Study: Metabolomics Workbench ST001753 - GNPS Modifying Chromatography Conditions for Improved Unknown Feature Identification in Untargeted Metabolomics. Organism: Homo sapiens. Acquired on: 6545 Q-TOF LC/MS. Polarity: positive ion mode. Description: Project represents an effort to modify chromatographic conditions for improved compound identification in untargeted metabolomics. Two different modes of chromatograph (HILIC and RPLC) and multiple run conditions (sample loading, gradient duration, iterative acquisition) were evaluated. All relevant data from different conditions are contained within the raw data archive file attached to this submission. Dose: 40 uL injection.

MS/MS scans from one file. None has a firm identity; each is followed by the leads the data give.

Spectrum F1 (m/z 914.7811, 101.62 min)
TOP (>50%):
577.5178 [C37H69O4+],879.7402 [C57H99O6+]
HIGH (20-50%):
46.0656,285.2212 [C20H29O+]
MID (5-20%):
259.2056 [C18H27O+],277.2155 [C18H29O2+],339.2884 [C21H39O3+],575.5023 [C37H67O4+],578.5195,587.4669 [C37H63O5+],597.4867 [C39H65O4+],603.5328 [C39H71O4+],617.5046,623.5004,869.7191 [C55H97O7+],880.7406,914.7761 [C57H104NO7+ precursor]
LOW (<5%):
615.4978 [C39H67O5+]
Annotation?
Best ion formula, uncertain: C57H104NO7+.

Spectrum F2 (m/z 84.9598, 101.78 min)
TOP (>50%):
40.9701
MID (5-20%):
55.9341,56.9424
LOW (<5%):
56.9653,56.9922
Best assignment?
Likely inorganic or metal-containing ion.

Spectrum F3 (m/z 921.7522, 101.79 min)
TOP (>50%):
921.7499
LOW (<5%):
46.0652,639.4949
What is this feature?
Ion formula C57H102NaO7+; adduct and structure open. This ion alone may not settle the call.

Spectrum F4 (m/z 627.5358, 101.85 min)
TOP (>50%):
341.3039 [C21H41O3+],627.5341 [C41H71O4+ precursor]
MID (5-20%):
57.0702 [C4H9+],67.0547 [C5H7+],81.0689 [C6H9+],85.1002 [C6H13+],91.0537 [C7H7+],95.0855 [C7H11+],119.0852 [C9H11+],203.1788 [C15H23+]
LOW (<5%):
55.0550 [C4H7+],69.0699 [C5H9+],79.0537 [C6H7+],97.0645 [C6H9O+],121.0991,133.1003 [C10H13+],267.2671 [C18H35O+],395.3125
What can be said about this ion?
Best ion formula, uncertain: C41H71O4+.

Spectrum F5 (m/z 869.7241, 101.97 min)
TOP (>50%):
277.2158 [C18H29O2+],575.5024 [C37H67O4+],589.4807 [C37H65O5+],613.4813 [C39H65O5+]
HIGH (20-50%):
179.1424 [C12H19O+]
MID (5-20%):
278.2195,576.5050,587.4669 [C37H63O5+],590.4851,614.4843,615.4963 [C39H67O5+],869.7191 [C55H97O7+ precursor]
LOW (<5%):
135.1182
Annotation?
Best ion formula, uncertain: C55H97O7+.

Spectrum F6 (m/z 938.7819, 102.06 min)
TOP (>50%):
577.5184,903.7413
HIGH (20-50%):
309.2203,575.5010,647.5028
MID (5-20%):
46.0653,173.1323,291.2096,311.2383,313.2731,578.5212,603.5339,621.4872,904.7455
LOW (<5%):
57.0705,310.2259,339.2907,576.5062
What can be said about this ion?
Mass differences fit H2O + NH3 to 903.7413. Small ions: 173.1323 C13H17+, 46.0653 C2H8N+. No confident formula. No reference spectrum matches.

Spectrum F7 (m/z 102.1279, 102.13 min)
TOP (>50%):
58.0651 [C3H8N+]
HIGH (20-50%):
46.0653 [C2H8N+],74.0964 [C4H12N+],102.1275 [C6H16N+ precursor]
MID (5-20%):
44.0502 [C2H6N+],57.9355,72.0436,72.0815 [C4H10N+],72.9366
LOW (<5%):
56.9349,67.9343
What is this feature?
Likely Triethylamine, CCN(CC)CC (C6H15N, [M+H]+). Class: Organonitrogen compounds.
Possible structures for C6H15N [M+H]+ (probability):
Triethylamine, CCN(CC)CC: 0.80
none of these: 0.20

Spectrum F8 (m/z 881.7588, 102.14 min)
TOP (>50%):
881.7579 [C57H101O6+ precursor]
MID (5-20%):
599.5019 [C39H67O4+]
LOW (<5%):
46.0654,67.0546 [C5H7+],81.0692 [C6H9+],95.0853 [C7H11+],123.1164 [C9H15+],243.2099 [C18H27+],261.2203 [C18H29O+],339.2891 [C21H39O3+],525.4621,543.4704,597.4823,600.5070,603.5327 [C39H71O4+],604.5396 [C39H72O4+•],605.5476 [C39H73O4+],863.7437
Which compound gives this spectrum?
Ion C57H101O6+, likely [M+H]+ of C57H100O6; structure open.

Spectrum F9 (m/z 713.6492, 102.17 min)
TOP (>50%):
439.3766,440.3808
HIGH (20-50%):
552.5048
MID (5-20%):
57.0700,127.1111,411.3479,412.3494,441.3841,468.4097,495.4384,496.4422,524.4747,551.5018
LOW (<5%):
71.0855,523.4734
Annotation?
Ion formula C43H86NO6+; adduct and structure open. What was isolated is the M+1 isotope of that ion.

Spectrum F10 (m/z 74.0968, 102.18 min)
TOP (>50%):
46.0654 [C2H8N+]
HIGH (20-50%):
44.0500 [C2H6N+]
MID (5-20%):
45.0573,74.0961 [C4H12N+ precursor]
LOW (<5%):
41.9588
Identity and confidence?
Ion formula C4H12N+; adduct and structure open. Possibly formed in the source.

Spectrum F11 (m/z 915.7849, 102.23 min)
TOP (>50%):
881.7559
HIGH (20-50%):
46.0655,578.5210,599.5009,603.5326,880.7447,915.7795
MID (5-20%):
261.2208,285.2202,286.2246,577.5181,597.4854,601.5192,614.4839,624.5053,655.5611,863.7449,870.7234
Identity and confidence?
Mass differences fit H2O + NH3 to 880.7447. Small ions: 46.0655 C2H8N+. No confident formula. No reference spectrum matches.

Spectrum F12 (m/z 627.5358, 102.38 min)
TOP (>50%):
341.3036 [C21H41O3+],627.5333 [C41H71O4+ precursor]
MID (5-20%):
57.0702 [C4H9+],67.0543 [C5H7+],71.0855 [C5H11+],81.0692 [C6H9+],83.0853 [C6H11+],85.1011 [C6H13+],95.0850 [C7H11+],109.1014 [C8H13+],119.0846 [C9H11+],203.1795 [C15H23+],342.3069
LOW (<5%):
91.0527,131.0859 [C10H11+],147.1172 [C11H15+],157.0985,395.3122
Best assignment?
Best ion formula, uncertain: C41H71O4+.

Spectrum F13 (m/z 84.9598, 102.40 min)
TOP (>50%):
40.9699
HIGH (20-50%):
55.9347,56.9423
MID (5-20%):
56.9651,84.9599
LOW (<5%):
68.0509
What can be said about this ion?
Likely inorganic or metal-containing ion.

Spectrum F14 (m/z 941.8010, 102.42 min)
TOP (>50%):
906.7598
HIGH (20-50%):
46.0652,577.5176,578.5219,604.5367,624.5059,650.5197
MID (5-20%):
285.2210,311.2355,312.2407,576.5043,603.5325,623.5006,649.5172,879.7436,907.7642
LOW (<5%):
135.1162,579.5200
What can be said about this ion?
Mass differences fit H2O + NH3 to 906.7598. Small ions: 46.0652 C2H8N+. No confident formula. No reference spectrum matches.

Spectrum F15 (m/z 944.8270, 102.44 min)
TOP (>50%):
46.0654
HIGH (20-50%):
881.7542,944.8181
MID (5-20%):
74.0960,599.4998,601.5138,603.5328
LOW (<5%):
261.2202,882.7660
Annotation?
Small ions: 74.0960 C4H12N+, 46.0654 C2H8N+. No confident formula. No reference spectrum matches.

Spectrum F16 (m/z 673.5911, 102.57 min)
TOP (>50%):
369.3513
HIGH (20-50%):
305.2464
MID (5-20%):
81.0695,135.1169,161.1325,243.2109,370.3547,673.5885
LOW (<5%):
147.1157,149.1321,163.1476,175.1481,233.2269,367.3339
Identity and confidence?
Small ions: 161.1325 C12H17+, 135.1169 C10H15+, 81.0695 C6H9+. Tentative formulas, best first: C47H77O2+, score 0.46. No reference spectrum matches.

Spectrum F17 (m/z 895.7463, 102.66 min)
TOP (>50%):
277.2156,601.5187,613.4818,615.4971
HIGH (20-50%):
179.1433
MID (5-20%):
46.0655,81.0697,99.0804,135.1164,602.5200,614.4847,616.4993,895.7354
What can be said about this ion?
Small ions: 135.1164 C10H15+, 99.0804 C6H11O+, 81.0697 C6H9+, 46.0655 C2H8N+. No confident formula. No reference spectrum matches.

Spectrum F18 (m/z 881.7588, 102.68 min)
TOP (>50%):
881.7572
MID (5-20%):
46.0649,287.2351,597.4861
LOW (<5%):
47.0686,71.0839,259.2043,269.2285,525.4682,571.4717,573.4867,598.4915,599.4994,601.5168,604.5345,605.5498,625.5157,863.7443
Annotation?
Mass differences fit H2O to 863.7443. Small ions: 46.0649 C2H8N+. No confident formula. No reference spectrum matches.

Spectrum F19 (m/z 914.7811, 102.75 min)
TOP (>50%):
577.5181 [C37H69O4+],879.7407 [C57H99O6+]
HIGH (20-50%):
46.0653,285.2205 [C20H29O+],597.4872 [C39H65O4+],623.5023,880.7454
MID (5-20%):
267.2101 [C20H27+],277.2161 [C18H29O2+],278.2208,578.5233,602.5232,603.5228 [C38H69NO4+•],614.4838,615.4888,616.4983,617.5039,897.7421
What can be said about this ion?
Best ion formula, uncertain: C57H104NO7+.

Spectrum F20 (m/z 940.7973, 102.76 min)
TOP (>50%):
603.5335 [C39H71O4+],905.7570 [C59H101O6+]
HIGH (20-50%):
46.0655,311.2374 [C22H31O+],577.5176 [C37H69O4+],623.5019 [C41H67O4+],649.5172,906.7591,940.7924 [C59H106NO7+ precursor]
MID (5-20%):
277.2154 [C18H29O2+],285.2206 [C20H29O+],293.2253 [C22H29+],578.5218,601.5144,604.5389,613.4809 [C39H65O5+],615.4966 [C39H67O5+],895.7377 [C57H99O7+]
Which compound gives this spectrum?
Best ion formula, uncertain: C59H106NO7+.

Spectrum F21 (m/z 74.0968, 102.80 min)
TOP (>50%):
46.0656 [C2H8N+]
HIGH (20-50%):
44.0497 [C2H6N+]
MID (5-20%):
45.0576,74.0965 [C4H12N+ precursor]
Identity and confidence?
Ion formula C4H12N+; adduct and structure open. Possibly formed in the source.

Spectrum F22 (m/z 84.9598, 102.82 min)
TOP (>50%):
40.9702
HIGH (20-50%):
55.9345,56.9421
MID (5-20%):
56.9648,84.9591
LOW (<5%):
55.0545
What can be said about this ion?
Likely inorganic or metal-containing ion.

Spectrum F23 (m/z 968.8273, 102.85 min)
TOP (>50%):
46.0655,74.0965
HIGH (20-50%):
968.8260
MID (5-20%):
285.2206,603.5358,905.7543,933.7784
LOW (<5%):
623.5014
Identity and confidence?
Small ions: 74.0965 C4H12N+, 46.0655 C2H8N+. No confident formula. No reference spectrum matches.

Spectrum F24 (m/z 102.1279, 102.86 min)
TOP (>50%):
58.0656 [C3H8N+]
HIGH (20-50%):
46.0658 [C2H8N+],72.0811 [C4H10N+],74.0963 [C4H12N+],102.1280 [C6H16N+ precursor]
MID (5-20%):
41.0392 [C3H5+],57.0706 [C4H9+],73.9365
LOW (<5%):
44.0498 [C2H6N+]
Annotation?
Likely Triethylamine, CCN(CC)CC (C6H15N, [M+H]+).
Possible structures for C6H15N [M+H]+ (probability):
Triethylamine, CCN(CC)CC: 0.80
none of these: 0.20

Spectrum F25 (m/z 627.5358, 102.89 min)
TOP (>50%):
341.3045 [C21H41O3+],627.5336 [C41H71O4+ precursor]
MID (5-20%):
57.0706 [C4H9+],67.0545 [C5H7+],71.0856 [C5H11+],81.0701 [C6H9+],95.0855 [C7H11+],203.1789 [C15H23+],342.3075
LOW (<5%):
43.0541 [C3H7+],85.1001 [C6H13+],97.0652 [C6H9O+],107.0840,109.1004 [C8H13+],131.0836,167.1773,171.1182,217.1953 [C16H25+]
What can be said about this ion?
Best ion formula, uncertain: C41H71O4+.
